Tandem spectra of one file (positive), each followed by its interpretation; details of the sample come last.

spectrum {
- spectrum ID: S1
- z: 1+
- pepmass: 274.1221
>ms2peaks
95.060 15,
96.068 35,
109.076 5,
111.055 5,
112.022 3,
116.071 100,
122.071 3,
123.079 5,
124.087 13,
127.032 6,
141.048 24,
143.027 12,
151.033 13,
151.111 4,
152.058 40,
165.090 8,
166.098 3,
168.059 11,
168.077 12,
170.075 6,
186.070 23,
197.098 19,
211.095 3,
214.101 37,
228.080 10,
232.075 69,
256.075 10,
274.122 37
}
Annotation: Tentative formulas, best first: C11H20N3O3S+, score 0.61. The first would be C11H19N3O3S as [M+H]+. Assuming C11H20N3O3S+: peaks explained: 232.075 C8H14N3O3S+, 228.080 C9H14N3O2S+, 214.101 C9H16N3OS+, 186.070 C7H12N3OS+, 170.075 C7H12N3S+, 168.077 C7H10N3O2+, 168.059 C7H10N3S+, 143.027 C5H7N2OS+, 141.048 C6H9N2S+, 127.032 C5H7N2S+, 124.087 C6H10N3+, 116.071 C5H10NO2+, 111.055 C5H7N2O+, 109.076 C6H9N2+, 95.060 C5H7N2+. Neutral losses: C3H6 to 232.075, C2H4O2 to 214.101. Eluted at 55 s.

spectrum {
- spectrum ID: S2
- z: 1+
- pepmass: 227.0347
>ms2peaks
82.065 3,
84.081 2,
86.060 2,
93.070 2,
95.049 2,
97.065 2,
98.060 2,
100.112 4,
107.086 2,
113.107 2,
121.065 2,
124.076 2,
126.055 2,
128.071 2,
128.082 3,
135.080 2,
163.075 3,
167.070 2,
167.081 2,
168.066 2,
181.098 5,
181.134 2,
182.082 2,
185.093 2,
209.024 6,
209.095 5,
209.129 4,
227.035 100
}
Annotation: Neutral losses: H2O to 209.024. Fragments with one fitting formula: 98.060 C5H8NO+, 86.060 C4H8NO+, 82.065 C5H8N+. Eluted at 67 s.

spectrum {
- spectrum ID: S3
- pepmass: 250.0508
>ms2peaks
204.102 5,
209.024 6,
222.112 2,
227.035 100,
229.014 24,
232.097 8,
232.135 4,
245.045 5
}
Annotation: Likely metal adduct ion. (p = 0.74). Eluted at 67 s.

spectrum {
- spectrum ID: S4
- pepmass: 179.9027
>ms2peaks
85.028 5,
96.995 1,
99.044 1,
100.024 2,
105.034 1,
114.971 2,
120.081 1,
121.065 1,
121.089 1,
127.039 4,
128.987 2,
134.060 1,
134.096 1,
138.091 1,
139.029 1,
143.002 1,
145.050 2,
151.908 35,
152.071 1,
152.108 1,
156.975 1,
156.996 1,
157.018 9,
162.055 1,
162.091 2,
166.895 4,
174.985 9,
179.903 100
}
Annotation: Neutral losses: CO to 151.908. Eluted at 52 s.

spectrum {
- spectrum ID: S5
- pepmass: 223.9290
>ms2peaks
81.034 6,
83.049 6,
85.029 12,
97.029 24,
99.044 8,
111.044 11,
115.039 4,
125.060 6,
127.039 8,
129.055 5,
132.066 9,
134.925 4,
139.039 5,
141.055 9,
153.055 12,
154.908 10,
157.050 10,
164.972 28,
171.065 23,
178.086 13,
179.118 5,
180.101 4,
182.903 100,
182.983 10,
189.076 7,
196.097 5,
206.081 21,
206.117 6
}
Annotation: Not annotated. Eluted at 53 s.

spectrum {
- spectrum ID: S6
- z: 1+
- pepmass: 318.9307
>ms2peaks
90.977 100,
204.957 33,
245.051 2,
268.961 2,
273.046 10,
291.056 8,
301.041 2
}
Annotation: Likely inorganic or metal-containing ion. (p = 0.65). Eluted at 36 s.

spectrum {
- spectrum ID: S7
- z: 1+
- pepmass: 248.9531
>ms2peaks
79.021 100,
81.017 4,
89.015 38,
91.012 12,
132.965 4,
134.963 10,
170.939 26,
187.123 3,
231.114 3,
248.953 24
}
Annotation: Tentative formulas, best first: C9H7Cl2O2S+, score 0.11. Eluted at 107 s.

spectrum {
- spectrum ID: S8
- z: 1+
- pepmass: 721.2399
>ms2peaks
81.034 99 C5H5O+,
85.029 25 C4H5O2+,
97.028 49 C5H5O2+,
99.044 54 C5H7O2+,
103.039 10 C4H7O3+,
109.029 6 C6H5O2+,
111.044 9 C6H7O2+,
113.024 15 C5H5O3+,
113.060 92 C6H9O2+,
115.039 22 C5H7O3+,
126.055 5,
127.039 33 C6H7O3+,
133.050 13 C5H9O4+,
138.055 5,
141.055 7 C7H9O3+,
143.071 14 C7H11O3+,
145.050 26 C6H9O4+,
149.045 51 C5H9O5+,
159.065 100 C7H11O4+,
211.060 8 C10H11O5+,
229.070 5 C10H13O6+,
241.071 25 C11H13O6+,
247.081 6 C10H15O7+,
259.081 12 C11H15O7+,
263.076 22 C10H15O8+,
265.092 7 C10H17O8+,
293.087 4 C11H17O9+,
325.113 8 C12H21O10+
}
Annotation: Tentative composition C27H45O22+. Class: Organooxygen compounds. (p = 0.57). Eluted at 63 s.

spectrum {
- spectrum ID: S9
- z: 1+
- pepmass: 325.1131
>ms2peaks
81.034 100 C5H5O+,
85.029 64 C4H5O2+,
97.028 20 C5H5O2+,
99.044 74 C5H7O2+,
103.039 13 C4H7O3+,
109.029 11 C6H5O2+,
113.024 15 C5H5O3+,
113.060 73 C6H9O2+,
117.054 11 C5H9O3+,
122.072 25 C8H10O+•,
127.039 44 C6H7O3+,
136.076 10,
141.055 11 C7H9O3+,
145.050 35 C6H9O4+,
149.045 31 C5H9O5+,
159.066 23 C7H11O4+,
218.083 9,
261.086 12,
261.125 10,
279.099 19,
279.136 15,
289.082 10,
289.120 16,
295.141 41,
307.094 36,
307.131 64,
307.168 31,
308.124 14
}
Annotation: Tentative composition C12H21O10+. (p = 0.89). Eluted at 61 s.

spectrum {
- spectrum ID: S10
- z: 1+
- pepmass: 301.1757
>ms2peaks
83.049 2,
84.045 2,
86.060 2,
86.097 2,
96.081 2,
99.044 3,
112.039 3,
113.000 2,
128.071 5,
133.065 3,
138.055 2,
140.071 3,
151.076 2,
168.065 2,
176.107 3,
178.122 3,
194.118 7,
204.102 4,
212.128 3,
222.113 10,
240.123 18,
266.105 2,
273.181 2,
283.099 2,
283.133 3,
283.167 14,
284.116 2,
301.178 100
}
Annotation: Neutral losses: CO to 273.181. Fragments with one fitting formula: 168.065 C8H10NO3+, 140.071 C7H10NO2+, 138.055 C7H8NO2+, 128.071 C6H10NO2+, 112.039 C5H6NO2+, 99.044 C5H7O2+, 96.081 C6H10N+, 86.097 C5H12N+, 86.060 C4H8NO+, 84.045 C4H6NO+, 83.049 C5H7O+. Eluted at 103 s.

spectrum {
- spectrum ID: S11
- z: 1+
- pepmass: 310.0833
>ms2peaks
85.029 1,
101.060 1,
111.044 1,
136.062 2,
144.065 2,
153.040 3,
164.093 8,
165.009 39 C5H6N2NaOS+,
180.033 1,
216.075 2,
250.144 1,
265.113 1,
278.056 1,
292.134 1,
292.159 1,
295.060 45 C10H14N3NaO4S+•,
310.084 100 precursor
}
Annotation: Likely formula C11H17N3O4S ([M+Na]+, ion C11H17N3NaO4S+). Class: Carboxylic acids and derivatives. Another ion of the same compound would help confirm this. (p = 0.82). Eluted at 43 s.

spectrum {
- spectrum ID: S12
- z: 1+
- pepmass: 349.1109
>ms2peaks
79.054 1 C6H7+,
80.948 3,
83.049 1 C5H7O+,
85.029 1 C4H5O2+,
86.060 1,
97.029 1 C5H5O2+,
97.065 1 C6H9O+,
98.060 1,
99.044 1 C5H7O2+,
101.060 1 C5H9O2+,
109.064 1 C7H9O+,
110.060 1,
111.044 2 C6H7O2+,
124.076 1,
126.055 1,
135.044 1 C8H7O2+,
136.062 2,
164.921 2,
169.047 1 C6H10NaO4+,
203.053 11 C6H12NaO6+,
217.068 2 C7H14NaO6+,
259.079 4 C9H16NaO7+ (loss of C3H6O3),
287.141 1,
317.084 1 C11H18NaO9+ (loss of CH4O),
331.097 2,
331.129 2,
331.161 2,
349.110 100 precursor
}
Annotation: Tentative composition C12H22NaO10+. (p = 0.66). Eluted at 42 s.
Ranked candidates for C12H22O10 [M+Na]+: Neohesperidose, CC1OC(OC2C(O)OC(CO)C(O)C2O)C(O)C(O)C1O (23%); something else (77%)

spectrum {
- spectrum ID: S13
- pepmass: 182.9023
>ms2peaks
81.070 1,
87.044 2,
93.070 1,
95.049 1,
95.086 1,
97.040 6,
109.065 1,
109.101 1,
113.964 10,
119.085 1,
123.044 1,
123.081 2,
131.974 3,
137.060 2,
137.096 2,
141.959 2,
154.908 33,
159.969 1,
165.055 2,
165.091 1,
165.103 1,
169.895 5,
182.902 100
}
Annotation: Likely inorganic or metal-containing ion. (p = 0.80). Eluted at 77 s.

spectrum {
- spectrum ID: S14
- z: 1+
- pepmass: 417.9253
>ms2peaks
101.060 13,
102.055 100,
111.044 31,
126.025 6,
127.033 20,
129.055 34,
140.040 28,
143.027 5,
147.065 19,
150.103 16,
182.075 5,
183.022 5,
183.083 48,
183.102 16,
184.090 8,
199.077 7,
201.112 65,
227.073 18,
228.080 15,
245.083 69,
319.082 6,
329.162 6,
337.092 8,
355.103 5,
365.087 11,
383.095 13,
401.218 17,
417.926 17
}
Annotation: Fragments with one fitting formula: 150.103 C8H12N3+, 147.065 C6H11O4+, 129.055 C6H9O3+, 111.044 C6H7O2+, 102.055 C4H8NO2+, 101.060 C5H9O2+. Eluted at 115 s.

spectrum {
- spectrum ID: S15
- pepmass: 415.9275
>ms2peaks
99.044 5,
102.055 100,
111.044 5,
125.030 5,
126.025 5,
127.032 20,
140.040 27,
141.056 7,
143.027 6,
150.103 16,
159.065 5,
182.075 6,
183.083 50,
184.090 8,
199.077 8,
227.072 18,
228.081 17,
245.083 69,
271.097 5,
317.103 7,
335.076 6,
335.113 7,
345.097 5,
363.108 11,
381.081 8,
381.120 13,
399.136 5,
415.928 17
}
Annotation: Fragments with one fitting formula: 150.103 C8H12N3+, 102.055 C4H8NO2+. Eluted at 122 s.

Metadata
Source given for the study: environmental samples
Instrument: Q Exactive
Study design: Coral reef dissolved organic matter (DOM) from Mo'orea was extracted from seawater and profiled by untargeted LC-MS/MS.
Method: Q Exactive LC-MS/MS, PPL extract
Setting: coral reef, Mo'orea
Material: seawater DOM (PPL extract)
Title: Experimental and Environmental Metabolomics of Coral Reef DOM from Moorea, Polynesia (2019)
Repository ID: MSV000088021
